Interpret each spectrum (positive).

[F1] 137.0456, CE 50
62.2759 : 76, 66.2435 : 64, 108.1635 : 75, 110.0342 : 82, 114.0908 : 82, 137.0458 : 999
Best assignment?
Ion formula C5H5N4O+; adduct and structure open. This scan alone may not settle the call. Elutes at 495 s.

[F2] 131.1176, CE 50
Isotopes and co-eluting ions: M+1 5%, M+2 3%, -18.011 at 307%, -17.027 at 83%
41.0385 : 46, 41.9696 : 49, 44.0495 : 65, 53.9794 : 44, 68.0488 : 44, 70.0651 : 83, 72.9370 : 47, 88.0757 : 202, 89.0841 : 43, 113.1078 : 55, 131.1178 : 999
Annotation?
[M+H]+ of C6H14N2O, probably 1-Piperazineethanol, OCCN1CCNCC1. Confidence 0.83. Elutes at 496 s.
Structure candidates for C6H14N2O [M+H]+, most likely first: 1-Piperazineethanol, OCCN1CCNCC1 0.83; not listed 0.17
Peaks: 41.0385 C3H5+ (C3H10N2O lost); 44.0495 C2H6N+ (C4H9NO lost); 68.0488 C4H6N+ (C2H9NO lost); 70.0651 C4H8N+ (C2H7NO lost); 88.0757 C4H10NO+ (C2H5N lost); 113.1078 C6H13N2+ (H2O lost); 131.1178 precursor

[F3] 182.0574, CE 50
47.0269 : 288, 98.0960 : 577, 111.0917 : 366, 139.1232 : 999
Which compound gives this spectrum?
Ion formula C7H13KNO2+; adduct and structure open. This ion alone may not settle the call. Some main peaks are unassigned, so the spectrum may be mixed. The spectrum may be mixed. Elutes at 496 s.

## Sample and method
Sample origin: Homo sapiens (uninfected)
Mass spectrometer: Thermo Orbitrap Exploris 240
Run details: treatment: vehicle (DMSO); material: red blood cells; time: 12 h; health: uninfected; chromatography: HILIC; Atlantis Premier BEH Z-HILIC (100 x 2.1mm, 1.7um)
Dataset: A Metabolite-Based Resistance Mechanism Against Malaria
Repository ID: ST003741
